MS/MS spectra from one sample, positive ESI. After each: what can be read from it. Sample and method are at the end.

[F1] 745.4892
strong (>30%): 219.076 [C11H11N2O3+]
medium (5-30%): 184.061 203.098 672.345 727.845 728.572
weak (<5%): 193.072 399.228 560.223 604.767 616.148 621.577 647.728 685.557 686.604 687.553 699.431 726.599
Annotation: Likely formula C44H61N3O6 ([M+NH4]+, ion C44H65N4O6+). This ion alone may not settle the call. Estimated probability 0.73. Retention time: 32.3 min.

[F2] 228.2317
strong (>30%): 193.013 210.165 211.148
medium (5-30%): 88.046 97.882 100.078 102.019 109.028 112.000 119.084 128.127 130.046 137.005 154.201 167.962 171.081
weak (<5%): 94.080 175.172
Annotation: Best ion formula, uncertain: C14H30NO+. A better scan would help confirm this. Some main peaks are unassigned, so the spectrum may be mixed. Retention time: 31.1 min.

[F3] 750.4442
strong (>30%): 314.103 532.306 [C33H42NO5+]
medium (5-30%): 370.192 [C24H24N3O+] 588.513
weak (<5%): 184.118 185.024 219.239 241.191 315.170 364.341 387.339 390.296 533.344 609.673 625.650 691.489 731.814 732.745
Annotation: Likely formula C44H61N3O6 ([M+Na]+, ion C44H61N3NaO6+). A better scan would help confirm this. Estimated probability 0.80. Retention time: 32.3 min.
Ranked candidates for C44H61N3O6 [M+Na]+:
CC(C)(C)c1cc(Cn2c(=O)n(Cc3cc(C(C)(C)C)c(O)c(C(C)(C)C)c3)c(=O)n(Cc3cc(C(C)(C)C)c(O)c(C(C)(C)C)c3)c2=O)ccc1O: 0.17
other: 0.83

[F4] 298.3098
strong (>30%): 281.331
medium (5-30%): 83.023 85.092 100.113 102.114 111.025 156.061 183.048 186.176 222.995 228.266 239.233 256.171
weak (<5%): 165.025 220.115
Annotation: Best ion formula, uncertain: C19H40NO+. Retention time: 32.0 min.

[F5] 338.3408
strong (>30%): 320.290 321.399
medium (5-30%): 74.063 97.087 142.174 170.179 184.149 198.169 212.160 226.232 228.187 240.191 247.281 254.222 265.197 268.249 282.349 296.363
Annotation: Best ion formula, uncertain: C22H44NO+. A better scan would help confirm this. Some main peaks are unassigned, so the spectrum may be mixed. Retention time: 31.9 min.

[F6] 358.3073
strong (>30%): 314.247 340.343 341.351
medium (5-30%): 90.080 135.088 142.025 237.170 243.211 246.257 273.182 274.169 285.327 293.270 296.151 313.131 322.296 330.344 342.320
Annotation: Ion formula C22H41NNaO+; adduct and structure open. This ion alone may not settle the call. Some main peaks are unassigned, so the spectrum may be mixed. Retention time: 31.8 min.

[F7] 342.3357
strong (>30%): 314.342 [C20H44NO+ loss of CO] 324.326 [C21H42NO+ loss of H2O] 342.336 [C21H44NO2+ precursor]
medium (5-30%): 296.331 [C20H42N+ loss of CH2O2]
weak (<5%): 270.316
Annotation: Likely formula C21H43NO2 ([M+H]+, ion C21H44NO2+). Estimated probability 0.89. Retention time: 32.0 min.

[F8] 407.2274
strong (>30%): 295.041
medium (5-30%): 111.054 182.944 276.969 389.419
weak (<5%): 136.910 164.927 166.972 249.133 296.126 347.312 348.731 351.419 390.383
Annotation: Ion formula C20H39O4S2+; adduct and structure open. A better scan would help confirm this. Some main peaks are unassigned, so the spectrum may be mixed. Retention time: 31.1 min.

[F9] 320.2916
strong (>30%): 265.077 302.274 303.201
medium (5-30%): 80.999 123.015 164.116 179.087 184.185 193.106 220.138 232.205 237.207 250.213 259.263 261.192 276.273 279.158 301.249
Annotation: Ion formula C19H39NNaO+; adduct and structure open. This ion alone may not settle the call. Some main peaks are unassigned, so the spectrum may be mixed. Retention time: 31.7 min.

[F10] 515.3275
strong (>30%): 403.203 [C23H32O4P+ loss of C8H16] 459.266 [C27H40O4P+ loss of C4H8]
medium (5-30%): 347.140 [C19H24O4P+ loss of C12H24] 515.328 [C31H48O4P+ precursor]
weak (<5%): 291.078 441.255
Annotation: Likely formula C31H47O4P ([M+H]+, ion C31H48O4P+). Estimated probability 0.85. Retention time: 31.5 min.

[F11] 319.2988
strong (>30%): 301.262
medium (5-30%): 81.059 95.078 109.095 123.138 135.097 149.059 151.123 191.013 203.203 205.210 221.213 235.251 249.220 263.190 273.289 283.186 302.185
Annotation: Ion formula C22H39O+; adduct and structure open. A better scan would help confirm this. Some main peaks are unassigned, so the spectrum may be mixed. Retention time: 32.2 min.

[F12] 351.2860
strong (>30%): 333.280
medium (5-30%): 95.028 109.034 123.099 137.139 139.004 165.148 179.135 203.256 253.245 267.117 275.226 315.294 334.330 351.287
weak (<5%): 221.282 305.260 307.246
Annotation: Ion formula C20H40NaO3+; adduct and structure open. This ion alone may not settle the call. Retention time: 31.9 min.

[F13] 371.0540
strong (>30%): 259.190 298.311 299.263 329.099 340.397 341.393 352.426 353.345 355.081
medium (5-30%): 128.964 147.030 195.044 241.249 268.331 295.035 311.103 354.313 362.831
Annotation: Reads as metal adduct ion. A better scan would help confirm this. Estimated probability 0.71. Retention time: 31.6 min.

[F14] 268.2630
strong (>30%): 268.263 [C17H34NO+ precursor]
medium (5-30%): 233.226 [C17H29+ loss of H2O + NH3] 251.237 [C17H31O+ loss of NH3]
weak (<5%): 95.085 [C7H11+ loss of C10H23NO] 97.101 [C7H13+ loss of C10H21NO] 109.101 [C8H13+ loss of C9H21NO] 111.117 [C8H15+ loss of C9H19NO] 114.091 [C6H12NO+ loss of C11H22] 121.101 [C9H13+ loss of C8H21NO] 123.117 [C9H15+ loss of C8H19NO] 128.107 [C7H14NO+ loss of C10H20] 135.117 [C10H15+ loss of C7H19NO] 139.112 [C9H15O+ loss of C8H19N] 142.122 [C8H16NO+ loss of C9H18] 149.132 156.139 [C9H18NO+ loss of C8H16] 163.148 177.164
Annotation: Likely the lipid FA 17:1 amide (C17H33NO, [M+H]+). Estimated probability 0.81. Retention time: 31.2 min.

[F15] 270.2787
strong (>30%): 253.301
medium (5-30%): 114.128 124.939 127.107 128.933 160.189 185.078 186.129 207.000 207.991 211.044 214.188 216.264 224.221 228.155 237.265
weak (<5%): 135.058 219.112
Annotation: Best ion formula, uncertain: C17H36NO+. Some main peaks are unassigned, so the spectrum may be mixed. Retention time: 31.6 min.

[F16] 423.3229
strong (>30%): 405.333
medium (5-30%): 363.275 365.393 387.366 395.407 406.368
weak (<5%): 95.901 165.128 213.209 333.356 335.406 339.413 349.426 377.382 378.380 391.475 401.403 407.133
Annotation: Best ion formula, uncertain: C27H44NaO2+. This ion alone may not settle the call. Some main peaks are unassigned, so the spectrum may be mixed. Retention time: 31.3 min.

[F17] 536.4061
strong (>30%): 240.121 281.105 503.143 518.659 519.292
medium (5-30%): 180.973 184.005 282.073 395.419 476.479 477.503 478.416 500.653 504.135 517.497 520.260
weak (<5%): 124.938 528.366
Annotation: Ion formula C28H59NO6P+; adduct and structure open. A better scan would help confirm this. Some main peaks are unassigned, so the spectrum may be mixed. Retention time: 32.1 min.

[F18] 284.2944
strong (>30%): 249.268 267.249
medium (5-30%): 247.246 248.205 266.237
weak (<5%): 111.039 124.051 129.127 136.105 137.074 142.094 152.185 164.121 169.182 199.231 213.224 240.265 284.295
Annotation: Best ion formula, uncertain: C18H38NO+. Some main peaks are unassigned, so the spectrum may be mixed. Retention time: 32.0 min.

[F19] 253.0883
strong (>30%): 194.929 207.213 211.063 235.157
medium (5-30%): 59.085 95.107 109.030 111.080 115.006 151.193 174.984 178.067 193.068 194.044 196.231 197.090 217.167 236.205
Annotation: Losses from the precursor: C2H4O2 to 193.068. Low-mass fragments fit 59.085 C4H11+. Retention time: 31.5 min.

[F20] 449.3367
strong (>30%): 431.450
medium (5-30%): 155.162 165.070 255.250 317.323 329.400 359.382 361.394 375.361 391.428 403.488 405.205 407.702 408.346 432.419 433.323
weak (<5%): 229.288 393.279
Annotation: Best ion formula, uncertain: C26H45N2O4+. A better scan would help confirm this. Some main peaks are unassigned, so the spectrum may be mixed. Retention time: 32.4 min.

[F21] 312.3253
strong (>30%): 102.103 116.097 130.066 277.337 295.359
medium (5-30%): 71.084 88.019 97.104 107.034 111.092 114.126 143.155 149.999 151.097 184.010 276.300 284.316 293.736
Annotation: Best ion formula, uncertain: C20H42NO+. A better scan would help confirm this. Some main peaks are unassigned, so the spectrum may be mixed. Retention time: 31.1 min.

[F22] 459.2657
strong (>30%): 291.078 [C15H16O4P+ loss of C12H24] 347.140 [C19H24O4P+ loss of C8H16] 403.203 [C23H32O4P+ loss of C4H8]
medium (5-30%): 197.036 [C9H10O3P+]
weak (<5%): 99.851 187.854 272.268 330.882 351.358 367.111 383.323 433.839 459.264 [C27H40O4P+ precursor]
Annotation: Best ion formula, uncertain: C27H40O4P+. Estimated probability 0.54. Retention time: 31.7 min.

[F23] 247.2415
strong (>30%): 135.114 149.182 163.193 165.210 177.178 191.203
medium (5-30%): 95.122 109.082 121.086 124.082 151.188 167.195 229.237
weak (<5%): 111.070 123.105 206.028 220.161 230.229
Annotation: Ion formula C18H31+; adduct and structure open. A better scan would help confirm this. Some main peaks are unassigned, so the spectrum may be mixed. Retention time: 32.2 min.

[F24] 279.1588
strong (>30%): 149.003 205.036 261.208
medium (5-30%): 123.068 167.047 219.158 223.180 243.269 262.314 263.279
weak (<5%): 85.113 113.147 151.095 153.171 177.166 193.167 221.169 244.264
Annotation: Ion formula C16H23O4+; adduct and structure open. A better scan would help confirm this. Some main peaks are unassigned, so the spectrum may be mixed. Retention time: 31.3 min.

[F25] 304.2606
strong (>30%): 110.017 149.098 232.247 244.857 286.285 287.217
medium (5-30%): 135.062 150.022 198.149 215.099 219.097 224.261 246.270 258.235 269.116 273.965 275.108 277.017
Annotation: Ion formula C18H35NNaO+; adduct and structure open. This ion alone may not settle the call. Some main peaks are unassigned, so the spectrum may be mixed. Retention time: 32.0 min.

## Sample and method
Sample origin: Homo sapiens
MS platform: LTQ Orbitrap Velos
Study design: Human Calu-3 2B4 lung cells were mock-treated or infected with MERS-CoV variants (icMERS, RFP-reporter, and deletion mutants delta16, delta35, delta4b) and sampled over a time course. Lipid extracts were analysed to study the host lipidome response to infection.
Treatment: MERS-CoV delta16 mutant infection
Method: lipidomics, positive mode
Material: Calu-3 2B4 cells
Time: 7 hours
Data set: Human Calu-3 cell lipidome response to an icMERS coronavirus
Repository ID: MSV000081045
